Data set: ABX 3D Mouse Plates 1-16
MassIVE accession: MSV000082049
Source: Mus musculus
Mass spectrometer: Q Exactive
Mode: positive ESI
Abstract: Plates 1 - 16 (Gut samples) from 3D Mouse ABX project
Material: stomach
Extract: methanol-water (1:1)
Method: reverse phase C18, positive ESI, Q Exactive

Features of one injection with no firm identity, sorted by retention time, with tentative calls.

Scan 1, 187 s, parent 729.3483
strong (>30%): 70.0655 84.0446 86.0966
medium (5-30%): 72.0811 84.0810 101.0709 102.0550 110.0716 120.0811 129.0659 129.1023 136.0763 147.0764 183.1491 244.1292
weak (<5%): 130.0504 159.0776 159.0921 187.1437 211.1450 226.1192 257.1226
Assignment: C35H49N6O11+; most likely C35H48N6O11 as [M+H]+. No structure assigned. A better scan would help confirm this. Estimated probability 0.80.
Assigned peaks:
244.1292 = C10H18N3O4+
226.1192 = C10H16N3O3+
187.1437 = C9H19N2O2+
183.1491 = C10H19N2O+
159.0776 = C6H11N2O3+
147.0764 = C5H11N2O3+
136.0763 = C8H10NO+
130.0504 = C5H8NO3+
129.1023 = C6H13N2O+
129.0659 = C5H9N2O2+
120.0811 = C8H10N+
110.0716 = C5H8N3+
102.0550 = C4H8NO2+
101.0709 = C4H9N2O+
86.0966 = C5H12N+
84.0810 = C5H10N+
84.0446 = C4H6NO+
72.0811 = C4H10N+
70.0655 = C4H8N+

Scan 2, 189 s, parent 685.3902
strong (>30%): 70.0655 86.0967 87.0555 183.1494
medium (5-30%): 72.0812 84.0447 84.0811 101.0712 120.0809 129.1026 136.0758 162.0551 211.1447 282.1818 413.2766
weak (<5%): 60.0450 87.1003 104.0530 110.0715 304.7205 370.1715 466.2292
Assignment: By mass alone: 136.0758 C8H10NO+, 129.1026 C6H13N2O+, 120.0809 C8H10N+, 101.0712 C4H9N2O+, 87.0555 C3H7N2O+, 86.0967 C5H12N+, 84.0811 C5H10N+, 84.0447 C4H6NO+, 72.0812 C4H10N+, 70.0655 C4H8N+. Commonly read as 136.0758 (tyrosine immonium), 120.0809 (phenylalanine immonium), 86.0967 (leucine or isoleucine immonium), though other structures fit. Ranked ion formulas (unconfirmed): C34H57N2O12+ (score 0.16, explains 92%).

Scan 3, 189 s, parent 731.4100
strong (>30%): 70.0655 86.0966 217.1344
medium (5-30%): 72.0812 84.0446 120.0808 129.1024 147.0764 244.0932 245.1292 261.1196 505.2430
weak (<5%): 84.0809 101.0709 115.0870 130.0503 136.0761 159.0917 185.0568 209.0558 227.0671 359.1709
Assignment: Ion formula probably C35H55N8O9+. Estimated probability 0.65.
Assigned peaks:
261.1196 = C9H17N4O5+
245.1292 = C14H17N2O2+
217.1344 = C13H17N2O+
147.0764 = C5H11N2O3+
136.0761 = C8H10NO+
129.1024 = C6H13N2O+
120.0808 = C8H10N+
115.0870 = C5H11N2O+
101.0709 = C4H9N2O+
86.0966 = C5H12N+
84.0809 = C5H10N+
84.0446 = C4H6NO+
72.0812 = C4H10N+
70.0655 = C4H8N+

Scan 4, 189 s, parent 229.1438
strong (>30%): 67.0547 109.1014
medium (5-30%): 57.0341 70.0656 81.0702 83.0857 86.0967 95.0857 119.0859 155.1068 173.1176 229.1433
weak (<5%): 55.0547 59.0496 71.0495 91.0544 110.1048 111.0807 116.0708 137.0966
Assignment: By mass alone: 173.1176 C9H17O3+, 155.1068 C9H15O2+, 109.1014 C8H13+, 95.0857 C7H11+, 86.0967 C5H12N+, 83.0857 C6H11+, 81.0702 C6H9+, 70.0656 C4H8N+, 67.0547 C5H7+, 57.0341 C3H5O+.

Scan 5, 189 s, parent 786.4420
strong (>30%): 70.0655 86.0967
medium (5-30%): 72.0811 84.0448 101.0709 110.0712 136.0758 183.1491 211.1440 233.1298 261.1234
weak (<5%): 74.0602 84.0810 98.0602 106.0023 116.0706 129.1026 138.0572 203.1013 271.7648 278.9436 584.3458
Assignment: C39H60N7O10+; most likely C39H59N7O10 as [M+H]+. No structure assigned. Estimated probability 0.78.
Assigned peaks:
261.1234 = C14H17N2O3+
233.1298 = C13H17N2O2+
211.1440 = C11H19N2O2+
183.1491 = C10H19N2O+
136.0758 = C8H10NO+
116.0706 = C5H10NO2+
110.0712 = C5H8N3+
101.0709 = C4H9N2O+
98.0602 = C5H8NO+
86.0967 = C5H12N+
84.0448 = C4H6NO+
74.0602 = C3H8NO+
72.0811 = C4H10N+
70.0655 = C4H8N+

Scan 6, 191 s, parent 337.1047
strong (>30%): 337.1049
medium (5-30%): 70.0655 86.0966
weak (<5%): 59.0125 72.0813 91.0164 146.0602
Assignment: By mass alone: 86.0966 C5H12N+, 72.0813 C4H10N+, 70.0655 C4H8N+, 59.0125 C2H3O2+. Commonly read as 86.0966 (leucine or isoleucine immonium), 70.0655 (proline immonium), though other structures fit.

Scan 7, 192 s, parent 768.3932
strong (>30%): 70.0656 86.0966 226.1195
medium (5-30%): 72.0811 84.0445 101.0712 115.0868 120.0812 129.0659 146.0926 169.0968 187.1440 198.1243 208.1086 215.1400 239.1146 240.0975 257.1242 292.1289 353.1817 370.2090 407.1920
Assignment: By mass alone: 146.0926 C5H12N3O2+, 129.0659 C5H9N2O2+, 120.0812 C8H10N+, 115.0868 C5H11N2O+, 101.0712 C4H9N2O+, 86.0966 C5H12N+, 84.0445 C4H6NO+, 72.0811 C4H10N+, 70.0656 C4H8N+. Commonly read as 120.0812 (phenylalanine immonium), 86.0966 (leucine or isoleucine immonium), 84.0445 (glutamate or glutamine fragment), though other structures fit.

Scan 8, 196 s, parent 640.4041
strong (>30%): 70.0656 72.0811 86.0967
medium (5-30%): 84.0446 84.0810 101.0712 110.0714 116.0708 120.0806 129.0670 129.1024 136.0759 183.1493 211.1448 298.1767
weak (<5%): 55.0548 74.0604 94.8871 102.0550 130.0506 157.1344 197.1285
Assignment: Ion formula probably C30H54N7O8+. Estimated probability 0.62.
Assigned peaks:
211.1448 = C11H19N2O2+
197.1285 = C10H17N2O2+
183.1493 = C10H19N2O+
157.1344 = C8H17N2O+
136.0759 = C8H10NO+
130.0506 = C5H8NO3+
129.1024 = C6H13N2O+
120.0806 = C8H10N+
116.0708 = C5H10NO2+
110.0714 = C5H8N3+
102.0550 = C4H8NO2+
101.0712 = C4H9N2O+
86.0967 = C5H12N+
84.0810 = C5H10N+
84.0446 = C4H6NO+
74.0604 = C3H8NO+
72.0811 = C4H10N+
70.0656 = C4H8N+
55.0548 = C4H7+

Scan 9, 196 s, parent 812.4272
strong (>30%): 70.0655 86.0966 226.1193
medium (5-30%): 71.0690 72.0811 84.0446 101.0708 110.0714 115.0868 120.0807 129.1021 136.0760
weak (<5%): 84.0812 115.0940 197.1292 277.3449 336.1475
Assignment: By mass alone: 136.0760 C8H10NO+, 120.0807 C8H10N+, 115.0868 C5H11N2O+, 110.0714 C5H8N3+, 101.0708 C4H9N2O+, 86.0966 C5H12N+, 84.0446 C4H6NO+, 72.0811 C4H10N+, 70.0655 C4H8N+. Commonly read as 86.0966 (leucine or isoleucine immonium), 84.0446 (glutamate or glutamine fragment), 70.0655 (proline immonium), though other structures fit.

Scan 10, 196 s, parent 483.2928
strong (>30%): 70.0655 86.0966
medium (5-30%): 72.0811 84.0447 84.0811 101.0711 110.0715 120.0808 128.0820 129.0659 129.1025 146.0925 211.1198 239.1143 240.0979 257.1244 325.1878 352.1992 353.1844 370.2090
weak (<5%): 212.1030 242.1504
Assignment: By mass alone: 146.0925 C5H12N3O2+, 129.1025 C6H13N2O+, 129.0659 C5H9N2O2+, 128.0820 C5H10N3O+, 120.0808 C8H10N+, 110.0715 C5H8N3+, 101.0711 C4H9N2O+, 86.0966 C5H12N+, 84.0811 C5H10N+, 84.0447 C4H6NO+, 72.0811 C4H10N+, 70.0655 C4H8N+. Commonly read as 86.0966 (leucine or isoleucine immonium), 84.0447 (glutamate or glutamine fragment), 70.0655 (proline immonium), though other structures fit. Ranked ion formulas (unconfirmed): C22H39N6O6+ (score 0.16, explains 100%).

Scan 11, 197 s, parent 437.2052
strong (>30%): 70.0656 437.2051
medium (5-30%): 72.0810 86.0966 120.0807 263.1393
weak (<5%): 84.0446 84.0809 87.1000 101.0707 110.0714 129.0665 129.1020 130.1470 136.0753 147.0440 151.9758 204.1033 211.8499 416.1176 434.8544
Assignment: By mass alone: 120.0807 C8H10N+, 110.0714 C5H8N3+, 86.0966 C5H12N+, 84.0809 C5H10N+, 84.0446 C4H6NO+, 72.0810 C4H10N+, 70.0656 C4H8N+. Commonly read as 120.0807 (phenylalanine immonium), 86.0966 (leucine or isoleucine immonium), 70.0656 (proline immonium), though other structures fit.

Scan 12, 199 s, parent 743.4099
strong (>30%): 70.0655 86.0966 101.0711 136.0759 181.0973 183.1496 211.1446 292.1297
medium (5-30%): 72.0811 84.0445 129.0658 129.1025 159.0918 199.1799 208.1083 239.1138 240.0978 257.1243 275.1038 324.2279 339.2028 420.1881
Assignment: By mass alone: 159.0918 C10H11N2+, 136.0759 C8H10NO+, 129.1025 C6H13N2O+, 129.0658 C5H9N2O2+, 101.0711 C4H9N2O+, 86.0966 C5H12N+, 84.0445 C4H6NO+, 72.0811 C4H10N+, 70.0655 C4H8N+. Commonly read as 136.0759 (tyrosine immonium), 86.0966 (leucine or isoleucine immonium), 84.0445 (glutamate or glutamine fragment), though other structures fit.

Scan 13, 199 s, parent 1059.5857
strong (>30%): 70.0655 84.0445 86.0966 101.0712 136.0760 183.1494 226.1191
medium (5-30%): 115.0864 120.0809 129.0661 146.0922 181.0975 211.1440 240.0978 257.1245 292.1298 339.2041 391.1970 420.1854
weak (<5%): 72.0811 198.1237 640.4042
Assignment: By mass alone: 146.0922 C5H12N3O2+, 136.0760 C8H10NO+, 129.0661 C5H9N2O2+, 120.0809 C8H10N+, 115.0864 C5H11N2O+, 101.0712 C4H9N2O+, 86.0966 C5H12N+, 84.0445 C4H6NO+, 70.0655 C4H8N+. Commonly read as 136.0760 (tyrosine immonium), 120.0809 (phenylalanine immonium), 86.0966 (leucine or isoleucine immonium), though other structures fit.

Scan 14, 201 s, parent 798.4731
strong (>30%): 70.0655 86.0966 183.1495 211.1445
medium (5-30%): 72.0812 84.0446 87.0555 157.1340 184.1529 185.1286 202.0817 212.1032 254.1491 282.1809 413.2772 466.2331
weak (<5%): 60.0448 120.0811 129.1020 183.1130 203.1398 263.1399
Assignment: Ion formula probably C36H64N9O11+. Estimated probability 0.69.
Assigned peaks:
282.1809 = C14H24N3O3+
212.1032 = C9H14N3O3+
211.1445 = C11H19N2O2+
202.0817 = C7H12N3O4+
185.1286 = C9H17N2O2+
183.1495 = C10H19N2O+
157.1340 = C8H17N2O+
87.0555 = C3H7N2O+
86.0966 = C5H12N+
84.0446 = C4H6NO+
72.0812 = C4H10N+
70.0655 = C4H8N+

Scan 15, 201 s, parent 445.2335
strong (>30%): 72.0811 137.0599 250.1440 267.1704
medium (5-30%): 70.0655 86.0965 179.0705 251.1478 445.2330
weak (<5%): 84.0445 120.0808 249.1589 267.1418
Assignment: [M+H]+ of C24H32N2O6; best candidate, uncertain: JBIR-94, COc1cc(CCC(=O)NCCCCNC(=O)CCc2ccc(O)c(OC)c2)ccc1O. Likely class: Phenols. Estimated probability 0.69.
Assigned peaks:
445.2330 = C24H33N2O6+ (precursor)
267.1704 = C14H23N2O3+
250.1440 = C14H20NO3+
179.0705 = C10H11O3+
137.0599 = C8H9O2+
86.0965 = C5H12N+
84.0445 = C4H6NO+
72.0811 = C4H10N+
70.0655 = C4H8N+
Structure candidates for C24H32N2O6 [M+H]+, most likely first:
JBIR-94, COc1cc(CCC(=O)NCCCCNC(=O)CCc2ccc(O)c(OC)c2)ccc1O, p=0.69
other, p=0.31

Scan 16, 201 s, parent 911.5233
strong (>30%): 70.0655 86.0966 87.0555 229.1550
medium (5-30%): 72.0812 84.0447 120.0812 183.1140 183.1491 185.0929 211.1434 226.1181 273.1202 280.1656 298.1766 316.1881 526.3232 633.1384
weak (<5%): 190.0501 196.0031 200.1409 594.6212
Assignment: By mass alone: 120.0812 C8H10N+, 87.0555 C3H7N2O+, 86.0966 C5H12N+, 84.0447 C4H6NO+, 72.0812 C4H10N+, 70.0655 C4H8N+. Commonly read as 86.0966 (leucine or isoleucine immonium), 84.0447 (glutamate or glutamine fragment), 70.0655 (proline immonium), though other structures fit.

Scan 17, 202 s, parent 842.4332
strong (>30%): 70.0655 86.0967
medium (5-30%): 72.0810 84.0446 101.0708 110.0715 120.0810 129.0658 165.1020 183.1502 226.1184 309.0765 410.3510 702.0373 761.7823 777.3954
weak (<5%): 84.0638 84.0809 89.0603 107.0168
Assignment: C46H60N5O10+; most likely C23H28N2O5 as [2M+NH4]+. No structure assigned. Likely class: Cinnamic acids and derivatives. Another ion of the same compound would help confirm this. Estimated probability 0.81.
Assigned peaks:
226.1184 = C10H16N3O3+
183.1502 = C10H19N2O+
165.1020 = C9H13N2O+
129.0658 = C5H9N2O2+
120.0810 = C8H10N+
110.0715 = C5H8N3+
101.0708 = C4H9N2O+
86.0967 = C5H12N+
84.0809 = C5H10N+
84.0446 = C4H6NO+
72.0810 = C4H10N+
70.0655 = C4H8N+

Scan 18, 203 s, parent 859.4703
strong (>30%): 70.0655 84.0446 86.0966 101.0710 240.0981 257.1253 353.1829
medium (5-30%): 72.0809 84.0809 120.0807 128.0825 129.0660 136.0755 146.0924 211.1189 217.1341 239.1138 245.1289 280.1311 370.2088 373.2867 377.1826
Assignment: C40H63N10O11+; most likely C40H62N10O11 as [M+H]+. No structure assigned. Estimated probability 0.79.
Assigned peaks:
373.2867 = C23H37N2O2+
280.1311 = C14H14N7+
245.1289 = C14H17N2O2+
240.0981 = C10H14N3O4+
217.1341 = C13H17N2O+
146.0924 = C5H12N3O2+
136.0755 = C8H10NO+
129.0660 = C5H9N2O2+
128.0825 = C5H10N3O+
120.0807 = C8H10N+
101.0710 = C4H9N2O+
86.0966 = C5H12N+
84.0809 = C5H10N+
84.0446 = C4H6NO+
72.0809 = C4H10N+
70.0655 = C4H8N+

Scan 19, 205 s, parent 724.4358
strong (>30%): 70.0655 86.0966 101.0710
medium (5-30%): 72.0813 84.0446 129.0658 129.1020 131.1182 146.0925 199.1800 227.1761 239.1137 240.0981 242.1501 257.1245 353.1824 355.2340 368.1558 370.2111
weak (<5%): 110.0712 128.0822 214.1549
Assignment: By mass alone: 146.0925 C5H12N3O2+, 131.1182 C6H15N2O+, 129.0658 C5H9N2O2+, 101.0710 C4H9N2O+, 86.0966 C5H12N+, 84.0446 C4H6NO+, 72.0813 C4H10N+, 70.0655 C4H8N+. Commonly read as 86.0966 (leucine or isoleucine immonium), 84.0446 (glutamate or glutamine fragment), 70.0655 (proline immonium), though other structures fit.

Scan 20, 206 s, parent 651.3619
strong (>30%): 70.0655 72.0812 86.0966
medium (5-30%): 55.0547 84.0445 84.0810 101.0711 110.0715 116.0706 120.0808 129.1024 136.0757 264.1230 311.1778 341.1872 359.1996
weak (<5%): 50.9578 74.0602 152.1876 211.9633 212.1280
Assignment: By mass alone: 136.0757 C8H10NO+, 129.1024 C6H13N2O+, 120.0808 C8H10N+, 116.0706 C5H10NO2+, 110.0715 C5H8N3+, 101.0711 C4H9N2O+, 86.0966 C5H12N+, 84.0810 C5H10N+, 84.0445 C4H6NO+, 72.0812 C4H10N+, 70.0655 C4H8N+, 55.0547 C4H7+. Commonly read as 120.0808 (phenylalanine immonium), 110.0715 (histidine immonium), 86.0966 (leucine or isoleucine immonium), though other structures fit.

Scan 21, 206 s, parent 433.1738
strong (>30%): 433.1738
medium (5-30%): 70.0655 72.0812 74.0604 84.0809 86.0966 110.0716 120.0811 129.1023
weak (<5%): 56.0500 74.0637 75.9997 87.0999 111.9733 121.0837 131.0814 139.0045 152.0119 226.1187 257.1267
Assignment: Ion formula probably C23H26N2NaO5+. Estimated probability 0.70.
Assigned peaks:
433.1738 = C23H26N2NaO5+ (precursor)
257.1267 = C13H18N2NaO2+
131.0814 = C5H11N2O2+
129.1023 = C6H13N2O+
120.0811 = C8H10N+
86.0966 = C5H12N+
84.0809 = C5H10N+
74.0604 = C3H8NO+
72.0812 = C4H10N+
70.0655 = C4H8N+
56.0500 = C3H6N+

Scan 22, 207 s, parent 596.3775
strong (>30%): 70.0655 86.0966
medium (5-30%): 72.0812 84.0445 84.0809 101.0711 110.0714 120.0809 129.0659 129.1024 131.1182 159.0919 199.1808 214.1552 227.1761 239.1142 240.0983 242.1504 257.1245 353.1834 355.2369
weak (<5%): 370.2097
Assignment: By mass alone: 159.0919 C10H11N2+, 131.1182 C6H15N2O+, 129.1024 C6H13N2O+, 129.0659 C5H9N2O2+, 120.0809 C8H10N+, 110.0714 C5H8N3+, 101.0711 C4H9N2O+, 86.0966 C5H12N+, 84.0809 C5H10N+, 84.0445 C4H6NO+, 72.0812 C4H10N+, 70.0655 C4H8N+. Commonly read as 86.0966 (leucine or isoleucine immonium), 84.0445 (glutamate or glutamine fragment), 70.0655 (proline immonium), though other structures fit.
